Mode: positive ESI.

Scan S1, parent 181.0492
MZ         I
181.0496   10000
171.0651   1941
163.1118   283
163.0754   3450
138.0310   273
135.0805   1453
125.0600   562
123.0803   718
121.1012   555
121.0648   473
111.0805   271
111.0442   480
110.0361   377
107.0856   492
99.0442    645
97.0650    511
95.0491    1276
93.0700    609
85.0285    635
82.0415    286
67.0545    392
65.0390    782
Ion formula C9H9O4+; adduct and structure open. RT = 117 s

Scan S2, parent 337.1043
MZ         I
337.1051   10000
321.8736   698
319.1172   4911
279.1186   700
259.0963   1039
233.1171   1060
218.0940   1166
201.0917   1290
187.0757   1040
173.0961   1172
Reads as calcium adduct ion (CaC11H23NO8+). Confidence 0.58. RT = 137 s

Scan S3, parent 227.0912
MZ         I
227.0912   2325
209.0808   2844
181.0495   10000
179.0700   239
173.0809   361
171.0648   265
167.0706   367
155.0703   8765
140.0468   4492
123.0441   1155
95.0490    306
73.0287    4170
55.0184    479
[M+H]+ of C11H14O5, probably COc1cc(C(=O)CCO)cc(OC)c1O. Class: Organooxygen compounds. Confidence 0.73. RT = 133 s.
Peak formulas, by exact mass: 55.0184 C3H3O+ (loss of C8H12O4) | 73.0287 C3H5O2+ (loss of C8H10O3) | 123.0441 C7H7O2+ (loss of C4H8O3) | 140.0468 C7H8O3+• | 155.0703 C8H11O3+ from *c1cc(OC)c(O)c(OC)c1 | 181.0495 C9H9O4+ (loss of C2H6O) | 209.0808 C11H13O4+ (loss of H2O) | 227.0912 C11H15O5+ precursor
Structure candidates for C11H14O5 [M+H]+, most likely first: COc1cc(C(=O)CCO)cc(OC)c1O (0.73) | something else (0.27)

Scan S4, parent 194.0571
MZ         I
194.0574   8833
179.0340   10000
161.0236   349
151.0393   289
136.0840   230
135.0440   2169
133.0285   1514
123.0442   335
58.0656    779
Reads as calcium adduct ion (CaC4H14N2O4+). Confidence 0.63. RT = 124 s

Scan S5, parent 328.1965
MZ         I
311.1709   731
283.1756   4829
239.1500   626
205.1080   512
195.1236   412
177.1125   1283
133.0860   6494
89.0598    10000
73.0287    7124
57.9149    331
[M+NH4]+ of C13H26O8, probably O=COCCOCCOCCOCCOCCOCCO. Class: Carboxylic acids and derivatives. Confidence 0.75. RT = 135 s.
Peak formulas, by exact mass: 73.0287 C3H5O2+ | 89.0598 C4H9O2+ from *CCOCCO | 133.0860 C6H13O3+ from *CCOCCOCCO | 177.1125 C8H17O4+ from *CCOCCOCCOCCO | 195.1236 C8H19O5+ (loss of C5H11NO3) | 283.1756 C12H27O7+ (loss of CH3NO) | 311.1709 C13H27O8+ (loss of NH3)
Structure candidates for C13H26O8 [M+NH4]+, most likely first: O=COCCOCCOCCOCCOCCOCCO (0.75) | something else (0.25)

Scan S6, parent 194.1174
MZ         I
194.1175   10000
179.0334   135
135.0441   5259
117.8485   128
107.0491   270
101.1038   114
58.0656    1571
Likely formula C11H16NO2 ([M]+, ion C11H16NO2+). Confidence 0.88. RT = 111 s.
Peak formulas, by exact mass: 58.0656 C3H8N+ (loss of C8H8O2) | 107.0491 C7H7O+ (loss of C4H9NO) | 135.0441 C8H7O2+ (loss of C3H9N) | 194.1175 C11H16NO2+ precursor
Structure candidates for C11H16NO2 [M]+, most likely first: (4-carboxyphenyl)methyl-trimethylazanium, C[N+](C)(C)Cc1ccc(C(=O)O)cc1 (0.52) | (3-carboxyphenyl)methyl-trimethylazanium, C[N+](C)(C)Cc1cccc(C(=O)O)c1 (0.06) | something else (0.42)

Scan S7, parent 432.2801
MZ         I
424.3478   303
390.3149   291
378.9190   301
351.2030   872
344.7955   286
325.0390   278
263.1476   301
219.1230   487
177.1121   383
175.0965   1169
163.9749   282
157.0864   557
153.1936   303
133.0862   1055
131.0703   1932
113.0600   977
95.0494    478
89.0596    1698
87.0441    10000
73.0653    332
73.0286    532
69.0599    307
[M+NH4]+ of C18H38O10, probably Nonaethylene glycol, OCCOCCOCCOCCOCCOCCOCCOCCOCCO. Class: Organooxygen compounds. Confidence 0.78. RT = 130 s.
Peak formulas, by exact mass: 73.0286 C3H5O2+ | 87.0441 C4H7O2+ | 89.0596 C4H9O2+ from *CCOCCO | 95.0494 C6H7O+ | 113.0600 C6H9O2+ | 131.0703 C6H11O3+ | 133.0862 C6H13O3+ from *CCOCCOCCO | 157.0864 C8H13O3+ | 175.0965 C8H15O4+ | 219.1230 C10H19O5+
Structure candidates for C18H38O10 [M+NH4]+, most likely first: Nonaethylene glycol, OCCOCCOCCOCCOCCOCCOCCOCCOCCO (0.78) | something else (0.22)

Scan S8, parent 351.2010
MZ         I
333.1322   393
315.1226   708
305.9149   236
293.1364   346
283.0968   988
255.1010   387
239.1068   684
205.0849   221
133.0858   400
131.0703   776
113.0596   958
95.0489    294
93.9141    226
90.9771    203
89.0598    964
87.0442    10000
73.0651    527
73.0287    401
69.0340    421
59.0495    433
Likely formula C16H30O8 ([M+H]+, ion C16H31O8+). Confidence 0.84. RT = 133 s.
Peak formulas, by exact mass: 59.0495 C3H7O+ | 69.0340 C4H5O+ | 73.0287 C3H5O2+ | 73.0651 C4H9O+ | 87.0442 C4H7O2+ | 89.0598 C4H9O2+ | 113.0596 C6H9O2+ | 131.0703 C6H11O3+ | 133.0858 C6H13O3+

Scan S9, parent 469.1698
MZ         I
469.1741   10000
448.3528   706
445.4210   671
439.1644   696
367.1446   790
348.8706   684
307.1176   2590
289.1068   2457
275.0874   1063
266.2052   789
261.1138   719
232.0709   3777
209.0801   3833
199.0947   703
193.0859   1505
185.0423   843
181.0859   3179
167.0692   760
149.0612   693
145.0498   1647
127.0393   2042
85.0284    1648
Losses from the precursor: C6H10O5 to 307.1176, C6H12O6 to 289.1068. Small ions: 145.0498 C6H9O4+, 127.0393 C6H7O3+, 85.0284 C4H5O2+. RT = 137 s

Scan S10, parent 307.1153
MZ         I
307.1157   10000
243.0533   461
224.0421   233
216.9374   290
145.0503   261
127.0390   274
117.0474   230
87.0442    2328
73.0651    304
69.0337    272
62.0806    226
Best ion formula, uncertain: C14H20NaO6+. Confidence 0.77. RT = 129 s.
Peak formulas, by exact mass: 69.0337 C4H5O+ | 73.0651 C4H9O+ | 87.0442 C4H7O2+ | 127.0390 C6H7O3+ (loss of C8H13NaO3) | 145.0503 C6H9O4+ (loss of C8H11NaO2) | 307.1157 C14H20NaO6+ precursor
Structure candidates for C14H20O6 [M+Na]+, most likely first: Aspinolide B, CC=CC(=O)OC1C=CC(O)C(O)CCC(=O)OC1C (0.22) | C=CC(=O)C1OC2OC(C)(C)OC2C2OC(C)(C)OC12 (0.05) | something else (0.73)

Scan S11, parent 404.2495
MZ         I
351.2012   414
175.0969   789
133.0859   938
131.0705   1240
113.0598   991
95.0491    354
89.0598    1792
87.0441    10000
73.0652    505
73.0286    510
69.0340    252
Small ions: 133.0859 C6H13O3+, 131.0705 C6H11O3+, 113.0598 C6H9O2+, 89.0598 C4H9O2+, 87.0441 C4H7O2+, 73.0652 C4H9O+, 73.0286 C3H5O2+. RT = 128 s

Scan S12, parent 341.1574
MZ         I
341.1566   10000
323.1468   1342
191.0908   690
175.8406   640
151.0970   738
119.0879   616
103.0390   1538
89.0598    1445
Best ion formula, uncertain: C15H26NaO7+. This scan alone may not settle the call. Confidence 0.64. RT = 121 s.
Peak formulas, by exact mass: 89.0598 C4H9O2+ | 103.0390 C4H7O3+ | 151.0970 C6H15O4+ (loss of C9H11NaO3) | 191.0908 C8H15O5+ (loss of C7H11NaO2) | 323.1468 C15H24NaO6+ (loss of H2O) | 341.1566 C15H26NaO7+ precursor

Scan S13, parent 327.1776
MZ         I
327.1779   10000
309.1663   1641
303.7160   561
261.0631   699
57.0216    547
Ion formula C15H28NaO6+; adduct and structure open. This scan alone may not settle the call. RT = 115 s

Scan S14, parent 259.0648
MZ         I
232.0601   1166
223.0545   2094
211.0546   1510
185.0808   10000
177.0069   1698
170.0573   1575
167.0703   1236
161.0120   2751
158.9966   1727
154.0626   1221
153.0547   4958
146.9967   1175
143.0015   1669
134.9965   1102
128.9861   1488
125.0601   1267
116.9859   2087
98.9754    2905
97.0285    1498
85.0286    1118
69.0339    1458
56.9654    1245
Small ions: 167.0703 C9H11O3+, 153.0547 C8H9O3+, 125.0601 C7H9O2+, 97.0285 C5H5O2+, 85.0286 C4H5O2+, 69.0339 C4H5O+. RT = 119 s

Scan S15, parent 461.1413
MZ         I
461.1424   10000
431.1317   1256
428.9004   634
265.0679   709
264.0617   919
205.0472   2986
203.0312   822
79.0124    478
Likely formula C21H26O10 ([M+Na]+, ion C21H26NaO10+). Confidence 0.86. RT = 138 s.
Peak formulas, by exact mass: 203.0312 C9H8NaO4+ | 205.0472 C9H10NaO4+ | 265.0679 C11H14NaO6+ (loss of C10H12O4) | 431.1317 C20H24NaO9+ (loss of CH2O) | 461.1424 C21H26NaO10+ precursor
Structure candidates for C21H26O10 [M+Na]+, most likely first: COc1cc(C(O)C(CO)Oc2c(OC)cc(C(=O)C(O)CO)cc2OC)ccc1O (in silico) (0.16) | something else (0.84)

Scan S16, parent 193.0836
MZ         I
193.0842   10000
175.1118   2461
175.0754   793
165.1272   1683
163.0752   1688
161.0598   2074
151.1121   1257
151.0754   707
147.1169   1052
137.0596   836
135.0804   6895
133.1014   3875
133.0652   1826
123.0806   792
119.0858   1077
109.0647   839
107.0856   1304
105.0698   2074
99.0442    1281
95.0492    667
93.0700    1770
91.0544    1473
Likely formula C9H14O3 ([M+Na]+, ion C9H14NaO3+). Confidence 0.71. RT = 127 s.
Peak formulas, by exact mass: 91.0544 C7H7+ (loss of C2H7NaO3) | 93.0700 C7H9+ (loss of C2H5NaO3) | 95.0492 C6H7O+ (loss of C3H7NaO2) | 99.0442 C5H7O2+ (loss of C4H7NaO) | 105.0698 C8H9+ (loss of CH5NaO3) | 107.0856 C8H11+ (loss of CH3NaO3) | 109.0647 C7H9O+ (loss of C2H5NaO2) | 119.0858 C9H11+ (loss of H3NaO3) | 123.0806 C8H11O+ (loss of CH3NaO2) | 133.0652 C9H9O+ (loss of H5NaO2) | 135.0804 C9H11O+ (loss of H3NaO2) | 137.0596 C8H9O2+ (loss of CH5NaO) | 151.0754 C9H11O2+ (loss of H3NaO) | 193.0842 C9H14NaO3+ precursor

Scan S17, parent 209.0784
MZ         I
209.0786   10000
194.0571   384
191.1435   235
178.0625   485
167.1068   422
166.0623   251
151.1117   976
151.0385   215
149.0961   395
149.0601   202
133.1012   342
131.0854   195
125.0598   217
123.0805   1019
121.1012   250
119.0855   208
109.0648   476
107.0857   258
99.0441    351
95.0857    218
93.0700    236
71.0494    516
Ion formula C9H14NaO4+; adduct and structure open. This ion alone may not settle the call. RT = 128 s

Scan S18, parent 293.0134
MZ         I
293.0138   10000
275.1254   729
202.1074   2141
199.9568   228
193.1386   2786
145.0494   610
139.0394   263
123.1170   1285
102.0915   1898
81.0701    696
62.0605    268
Ion formula C9H10N4NaO2S2+; adduct and structure open. This ion alone may not settle the call. RT = 133 s

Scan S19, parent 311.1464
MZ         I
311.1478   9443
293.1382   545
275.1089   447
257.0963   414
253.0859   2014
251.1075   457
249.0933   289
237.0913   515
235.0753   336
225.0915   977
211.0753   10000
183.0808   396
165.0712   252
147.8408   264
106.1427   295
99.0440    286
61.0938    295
Ion formula C14H24NaO6+; adduct and structure open. This scan alone may not settle the call. Some main peaks are unassigned, so the spectrum may be mixed. RT = 128 s

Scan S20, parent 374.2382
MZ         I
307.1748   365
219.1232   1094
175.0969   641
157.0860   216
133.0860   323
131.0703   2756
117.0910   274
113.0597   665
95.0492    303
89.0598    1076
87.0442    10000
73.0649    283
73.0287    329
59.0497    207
Best ion formula, uncertain: C15H36NO9+. Confidence 0.66. RT = 132 s.
Peak formulas, by exact mass: 87.0442 C4H7O2+ | 89.0598 C4H9O2+ | 113.0597 C6H9O2+ | 131.0703 C6H11O3+ | 175.0969 C8H15O4+ (loss of C7H21NO5)
Structure candidates for C15H32O9 [M+NH4]+, most likely first: COC(O)COCCOCCOCCOCCOCCOCCO (0.41) | something else (0.59)

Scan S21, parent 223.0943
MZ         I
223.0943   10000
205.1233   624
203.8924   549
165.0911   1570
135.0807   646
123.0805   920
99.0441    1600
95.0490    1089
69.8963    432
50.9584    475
Best ion formula, uncertain: C10H16NaO4+. This scan alone may not settle the call. Confidence 0.87. RT = 114 s.
Peak formulas, by exact mass: 95.0490 C6H7O+ (loss of C4H9NaO3) | 99.0441 C5H7O2+ (loss of C5H9NaO2) | 123.0805 C8H11O+ (loss of C2H5NaO3) | 135.0807 C9H11O+ (loss of CH5NaO3) | 165.0911 C10H13O2+ (loss of H3NaO2) | 223.0943 C10H16NaO4+ precursor

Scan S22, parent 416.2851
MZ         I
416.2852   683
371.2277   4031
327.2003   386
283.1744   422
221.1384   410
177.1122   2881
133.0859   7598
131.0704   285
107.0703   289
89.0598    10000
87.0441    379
Likely formula C18H38O9 ([M+NH4]+, ion C18H42NO9+). Confidence 0.84. RT = 139 s.
Peak formulas, by exact mass: 89.0598 C4H9O2+ | 133.0859 C6H13O3+ | 177.1122 C8H17O4+ | 221.1384 C10H21O5+ (loss of C8H21NO4) | 283.1744 C12H27O7+ (loss of C6H15NO2) | 371.2277 C16H35O9+ (loss of C2H7N) | 416.2852 C18H42NO9+ precursor
Structure candidates for C18H38O9 [M+NH4]+, most likely first: 3,6,9,12,15,18,21,24-octaoxahexacosan-1-ol, CCOCCOCCOCCOCCOCCOCCOCCOCCO (0.41) | something else (0.59)

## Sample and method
Sample origin: Homo sapiens
Instrument: Q Exactive
Sample metadata: time: day 32; extract: ethanol-water (1:1); material: nasal cavity swab; clinical group: Staphylococcus aureus device infection; method: C18 reverse phase, positive ESI, Q Exactive; treatment: bacteriophage therapy with antibiotics
Project: Bacteriophage
